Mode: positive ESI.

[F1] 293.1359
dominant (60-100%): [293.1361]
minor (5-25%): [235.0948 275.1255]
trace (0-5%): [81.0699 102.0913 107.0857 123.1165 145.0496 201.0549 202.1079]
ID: Best ion formula, uncertain: C14H22NaO5+. This scan alone may not settle the call. Confidence 0.69. RT 142 s.
Peaks:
81.0699: C6H9+
107.0857: C8H11+
123.1165: C9H15+
145.0496: C6H9O4+
235.0948: C11H16NaO4+ (C3H6O lost)
275.1255: C14H20NaO4+ (H2O lost)
293.1361: C14H22NaO5+ (precursor)

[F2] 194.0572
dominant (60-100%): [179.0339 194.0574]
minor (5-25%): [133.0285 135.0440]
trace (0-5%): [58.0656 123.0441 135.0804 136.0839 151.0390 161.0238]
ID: Likely calcium adduct ion: CaC4H14N2O4+. Confidence 0.63. RT 121 s.

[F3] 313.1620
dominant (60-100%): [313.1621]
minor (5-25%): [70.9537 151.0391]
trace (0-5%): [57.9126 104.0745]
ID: Best ion formula, uncertain: C14H26NaO6+. This scan alone may not settle the call. Confidence 0.80. RT 91 s.
Peaks:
151.0391: C8H7O3+
313.1621: C14H26NaO6+ (precursor)

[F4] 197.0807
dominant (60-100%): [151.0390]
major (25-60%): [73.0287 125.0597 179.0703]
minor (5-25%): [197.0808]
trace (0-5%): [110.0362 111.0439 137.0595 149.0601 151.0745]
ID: Tentatively beta-Hydroxypropiovanillone, COc1cc(C(=O)CCO)ccc1O (C10H12O4, [M+H]+). Likely class: Organooxygen compounds. Confidence 0.58. RT 110 s.
Possible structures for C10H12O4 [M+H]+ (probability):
beta-Hydroxypropiovanillone, COc1cc(C(=O)CCO)ccc1O (0.58)
3-hydroxy-1-(3-hydroxy-4-methoxyphenyl)propan-1-one, COc1ccc(C(=O)CCO)cc1O (0.03)
other (0.39)
Peaks:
73.0287: C3H5O2+
125.0597: C7H9O2+ (C3H4O2 lost)
151.0390: C8H7O3+ (C2H6O lost)
151.0745: C9H11O2+ (CH2O2 lost)
179.0703: C10H11O3+ (H2O lost)
197.0808: C10H13O4+ (precursor)

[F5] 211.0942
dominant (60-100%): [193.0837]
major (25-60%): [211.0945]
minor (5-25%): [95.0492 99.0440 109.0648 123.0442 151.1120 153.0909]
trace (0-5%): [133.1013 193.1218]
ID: C9H16NaO4+; most likely C9H16O4 as [M+Na]+. No structure assigned. Confidence 0.76. RT 135 s.
Possible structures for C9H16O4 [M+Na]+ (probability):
Azelaic acid, O=C(O)CCCCCCCC(=O)O (0.31)
Eucommiol, OCCC1C(CO)=C(CO)CC1O (0.05)
other (0.64)
Peaks:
95.0492: C6H7O+
99.0440: C5H7O2+
109.0648: C7H9O+
123.0442: C7H7O2+ (C2H9NaO2 lost)
153.0909: C9H13O2+ (H3NaO2 lost)
193.0837: C9H14NaO3+ (H2O lost)
211.0945: C9H16NaO4+ (precursor)

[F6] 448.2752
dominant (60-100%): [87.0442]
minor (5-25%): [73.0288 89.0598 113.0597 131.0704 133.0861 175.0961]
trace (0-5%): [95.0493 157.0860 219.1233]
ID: Best ion formula, uncertain: C18H42NO11+. Confidence 0.66. RT 140 s.
Peaks:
73.0288: C3H5O2+
87.0442: C4H7O2+
89.0598: C4H9O2+
95.0493: C6H7O+
113.0597: C6H9O2+
131.0704: C6H11O3+
133.0861: C6H13O3+
175.0961: C8H15O4+
219.1233: C10H19O5+

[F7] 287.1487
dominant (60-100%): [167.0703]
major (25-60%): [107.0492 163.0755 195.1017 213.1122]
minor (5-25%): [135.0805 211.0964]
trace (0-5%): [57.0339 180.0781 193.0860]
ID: Tentatively COc1cc(CCCO)cc(OC)c1OC(CO)CO (C14H22O6, [M+H]+). Likely class: Benzene and substituted derivatives. Confidence 0.68. RT 140 s.
Possible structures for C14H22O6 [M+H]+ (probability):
COc1cc(CCCO)cc(OC)c1OC(CO)CO (0.68)
other (0.32)
Peaks:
107.0492: C7H7O+
135.0805: C9H11O+
167.0703: C9H11O3+
195.1017: C11H15O3+ (C3H8O3 lost)
211.0964: C11H15O4+ (C3H8O2 lost)
213.1122: C11H17O4+ (C3H6O2 lost)

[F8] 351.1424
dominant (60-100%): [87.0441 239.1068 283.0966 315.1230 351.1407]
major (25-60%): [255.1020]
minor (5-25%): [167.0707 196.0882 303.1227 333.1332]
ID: Precursor loses H2O to 333.1332. By mass alone: 167.0707 C9H11O3+, 87.0441 C4H7O2+. RT 131 s.

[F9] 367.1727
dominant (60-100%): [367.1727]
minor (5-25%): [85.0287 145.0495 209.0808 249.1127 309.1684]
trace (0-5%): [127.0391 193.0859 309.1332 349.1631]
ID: Best ion formula, uncertain: C17H28NaO7+. This scan alone may not settle the call. Confidence 0.80. RT 138 s.
Possible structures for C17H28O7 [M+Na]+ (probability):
Monic acid A, CC(=CC(=O)O)CC1OCC(CC2OC2C(C)C(C)O)C(O)C1O (0.17)
other (0.83)
Peaks:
85.0287: C4H5O2+
127.0391: C6H7O3+
145.0495: C6H9O4+
193.0859: C11H13O3+
209.0808: C11H13O4+
249.1127: C14H17O4+
349.1631: C17H26NaO6+ (H2O lost)
367.1727: C17H28NaO7+ (precursor)

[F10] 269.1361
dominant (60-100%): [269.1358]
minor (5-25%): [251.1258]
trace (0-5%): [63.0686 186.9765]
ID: Best ion formula, uncertain: C12H22NaO5+. Confidence 0.57. RT 85 s.
Peaks:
251.1258: C12H20NaO4+ (H2O lost)
269.1358: C12H22NaO5+ (precursor)

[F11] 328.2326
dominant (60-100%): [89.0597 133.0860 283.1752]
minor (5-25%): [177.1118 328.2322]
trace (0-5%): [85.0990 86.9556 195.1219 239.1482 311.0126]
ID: Tentatively CCOCCOCCOCCOCCOCCOCCO (C14H30O7, [M+NH4]+). Likely class: Organooxygen compounds. Confidence 0.63. RT 89 s.
Possible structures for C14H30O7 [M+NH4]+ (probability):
CCOCCOCCOCCOCCOCCOCCO (0.63)
other (0.37)
Peaks:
89.0597: C4H9O2+
133.0860: C6H13O3+
177.1118: C8H17O4+
195.1219: C8H19O5+
239.1482: C10H23O6+ (C4H11NO lost)
283.1752: C12H27O7+ (C2H7N lost)
328.2322: C14H34NO7+ (precursor)

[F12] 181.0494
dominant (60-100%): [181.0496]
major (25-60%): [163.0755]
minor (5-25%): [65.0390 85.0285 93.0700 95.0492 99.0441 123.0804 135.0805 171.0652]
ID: The ion is C9H9O4+. RT 116 s.

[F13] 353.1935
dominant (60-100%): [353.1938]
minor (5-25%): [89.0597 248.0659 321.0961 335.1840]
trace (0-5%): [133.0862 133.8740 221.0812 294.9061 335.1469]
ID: Best ion formula, uncertain: C17H30NaO6+. This spectrum alone may not be enough to confirm it. RT 138 s.

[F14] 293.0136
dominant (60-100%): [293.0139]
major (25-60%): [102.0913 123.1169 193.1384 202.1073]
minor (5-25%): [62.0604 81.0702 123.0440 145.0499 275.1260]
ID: The ion is C9H10N4NaO2S2+. This ion alone may not settle the call. RT 133 s.

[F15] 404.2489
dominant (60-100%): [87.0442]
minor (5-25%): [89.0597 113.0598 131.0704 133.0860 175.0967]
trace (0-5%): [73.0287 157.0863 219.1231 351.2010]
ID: By mass alone: 133.0860 C6H13O3+, 131.0704 C6H11O3+, 113.0598 C6H9O2+, 89.0597 C4H9O2+, 87.0442 C4H7O2+. RT 132 s.

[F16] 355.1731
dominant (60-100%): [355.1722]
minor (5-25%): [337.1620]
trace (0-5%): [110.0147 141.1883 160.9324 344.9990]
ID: Best ion formula, uncertain: C16H28NaO7+. This scan alone may not settle the call. Confidence 0.86. RT 137 s.
Peaks:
337.1620: C16H26NaO6+ (H2O lost)
355.1722: C16H28NaO7+ (precursor)

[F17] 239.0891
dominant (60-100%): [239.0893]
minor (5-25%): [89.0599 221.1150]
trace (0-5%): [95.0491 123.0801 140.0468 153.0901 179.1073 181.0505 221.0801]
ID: The ion is C10H16NaO5+. This scan alone may not settle the call. RT 112 s.

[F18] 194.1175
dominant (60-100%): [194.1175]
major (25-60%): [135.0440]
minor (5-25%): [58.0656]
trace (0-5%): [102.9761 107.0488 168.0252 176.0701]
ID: C11H16NO2+; most likely C11H16NO2 as [M]+. No structure assigned. Confidence 0.88. RT 101 s.
Possible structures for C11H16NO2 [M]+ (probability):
(4-carboxyphenyl)methyl-trimethylazanium, C[N+](C)(C)Cc1ccc(C(=O)O)cc1 (0.51)
(3-carboxyphenyl)methyl-trimethylazanium, C[N+](C)(C)Cc1cccc(C(=O)O)c1 (0.06)
other (0.43)
Peaks:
58.0656: C3H8N+
107.0488: C7H7O+ (C4H9NO lost)
135.0440: C8H7O2+ (C3H9N lost)
194.1175: C11H16NO2+ (precursor)

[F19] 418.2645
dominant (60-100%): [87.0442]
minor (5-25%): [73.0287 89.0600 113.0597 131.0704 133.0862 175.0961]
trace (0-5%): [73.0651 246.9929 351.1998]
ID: Tentatively COC(O)COCCOCCOCCOCCOCCOCCOCCO or a related isomer (C17H36O10, [M+NH4]+). Confidence 0.50. RT 144 s.
Possible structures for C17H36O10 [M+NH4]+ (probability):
COC(O)COCCOCCOCCOCCOCCOCCOCCO (0.17)
other (0.83)
Peaks:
73.0287: C3H5O2+
87.0442: C4H7O2+
89.0600: C4H9O2+
113.0597: C6H9O2+
131.0704: C6H11O3+
133.0862: C6H13O3+
175.0961: C8H15O4+

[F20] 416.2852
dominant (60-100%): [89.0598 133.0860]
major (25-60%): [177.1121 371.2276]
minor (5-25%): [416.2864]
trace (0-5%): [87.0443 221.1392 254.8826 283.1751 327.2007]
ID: C18H42NO9+; most likely C18H38O9 as [M+NH4]+. No structure assigned. Likely class: Organooxygen compounds. Confidence 0.84. RT 139 s.
Possible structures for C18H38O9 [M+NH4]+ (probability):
3,6,9,12,15,18,21,24-octaoxahexacosan-1-ol, CCOCCOCCOCCOCCOCCOCCOCCOCCO (0.41)
other (0.59)
Peaks:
89.0598: C4H9O2+
133.0860: C6H13O3+
177.1121: C8H17O4+
371.2276: C16H35O9+ (C2H7N lost)
416.2864: C18H42NO9+ (precursor)

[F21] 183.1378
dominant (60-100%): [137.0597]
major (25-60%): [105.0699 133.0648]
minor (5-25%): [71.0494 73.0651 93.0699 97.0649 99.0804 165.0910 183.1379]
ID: C11H19O2+; most likely C11H18O2 as [M+H]+. No structure assigned. Some main peaks are unassigned, so the spectrum may be mixed. RT 128 s.

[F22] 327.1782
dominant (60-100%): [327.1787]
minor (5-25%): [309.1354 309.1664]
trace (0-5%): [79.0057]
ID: Best ion formula, uncertain: C15H28NaO6+. This scan alone may not settle the call. Confidence 0.70. RT 115 s.
Peaks:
309.1664: C15H26NaO5+ (H2O lost)
327.1787: C15H28NaO6+ (precursor)

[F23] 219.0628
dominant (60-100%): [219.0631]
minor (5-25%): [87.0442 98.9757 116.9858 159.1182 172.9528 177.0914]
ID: The ion is C10H12NaO4+. This ion alone may not settle the call. RT 112 s.

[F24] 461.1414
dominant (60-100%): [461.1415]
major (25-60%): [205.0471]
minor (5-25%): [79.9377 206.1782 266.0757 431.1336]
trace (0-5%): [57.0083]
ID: C21H26NaO10+; most likely C21H26O10 as [M+Na]+. No structure assigned. Confidence 0.85. RT 138 s.
Possible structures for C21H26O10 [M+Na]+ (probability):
COc1cc(C(=O)C(CO)Oc2c(OC)cc(C(O)C(O)CO)cc2OC)ccc1O (in silico) (0.23)
other (0.77)
Peaks:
205.0471: C9H10NaO4+
266.0757: C11H15NaO6+•
461.1415: C21H26NaO10+ (precursor)

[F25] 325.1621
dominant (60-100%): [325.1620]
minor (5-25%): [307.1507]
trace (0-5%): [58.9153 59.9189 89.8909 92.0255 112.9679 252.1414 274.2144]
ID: Best ion formula, uncertain: C15H26NaO6+. Confidence 0.51. RT 99 s.
Peaks:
92.0255: C6H4O+•
307.1507: C15H24NaO5+ (H2O lost)
325.1620: C15H26NaO6+ (precursor)

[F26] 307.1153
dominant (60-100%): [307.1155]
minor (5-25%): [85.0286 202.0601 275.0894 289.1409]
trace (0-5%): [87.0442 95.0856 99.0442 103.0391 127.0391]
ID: Best ion formula, uncertain: C14H20NaO6+. Confidence 0.65. RT 141 s.
Peaks:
85.0286: C4H5O2+
87.0442: C4H7O2+
95.0856: C7H11+
99.0442: C5H7O2+
103.0391: C4H7O3+
127.0391: C6H7O3+
202.0601: C10H11NaO3+•
275.0894: C13H16NaO5+ (CH4O lost)
307.1155: C14H20NaO6+ (precursor)

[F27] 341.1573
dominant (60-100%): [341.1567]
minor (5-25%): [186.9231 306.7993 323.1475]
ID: Best ion formula, uncertain: C15H26NaO7+. This ion alone may not settle the call. RT 106 s.

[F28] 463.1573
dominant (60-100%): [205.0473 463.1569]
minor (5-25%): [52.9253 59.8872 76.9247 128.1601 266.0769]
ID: Best ion formula, uncertain: C21H28NaO10+. Confidence 0.74. RT 96 s.
Peaks:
205.0473: C9H10NaO4+
266.0769: C11H15NaO6+•
463.1569: C21H28NaO10+ (precursor)

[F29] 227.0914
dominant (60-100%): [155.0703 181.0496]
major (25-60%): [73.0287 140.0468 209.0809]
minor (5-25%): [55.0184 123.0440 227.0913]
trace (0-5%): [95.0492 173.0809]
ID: [M+H]+ of C11H14O5, probably COc1cc(C(=O)CCO)cc(OC)c1O. Likely class: Organooxygen compounds. Confidence 0.73. RT 132 s.
Possible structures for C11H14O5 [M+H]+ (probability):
COc1cc(C(=O)CCO)cc(OC)c1O (0.73)
other (0.27)
Peaks:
55.0184: C3H3O+
73.0287: C3H5O2+
123.0440: C7H7O2+
140.0468: C7H8O3+•
155.0703: C8H11O3+ (C3H4O2 lost)
181.0496: C9H9O4+ (C2H6O lost)
209.0809: C11H13O4+ (H2O lost)
227.0913: C11H15O5+ (precursor)

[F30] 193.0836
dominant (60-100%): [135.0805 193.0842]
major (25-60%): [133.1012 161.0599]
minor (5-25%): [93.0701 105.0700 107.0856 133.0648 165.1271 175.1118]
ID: C9H14NaO3+; most likely C9H14O3 as [M+Na]+. No structure assigned. Confidence 0.71. RT 127 s.
Peaks:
93.0701: C7H9+
105.0700: C8H9+ (CH5NaO3 lost)
107.0856: C8H11+ (CH3NaO3 lost)
133.0648: C9H9O+ (H5NaO2 lost)
135.0805: C9H11O+ (H3NaO2 lost)
193.0842: C9H14NaO3+ (precursor)

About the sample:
Species: Homo sapiens
Acquired on: Q Exactive
Treatment: bacteriophage therapy with antibiotics
Method: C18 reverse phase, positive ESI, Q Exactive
Time: day 1
Extract: ethanol-water (1:1)
Material: nasal cavity swab
Clinical group: Staphylococcus aureus device infection
Dataset: Bacteriophage
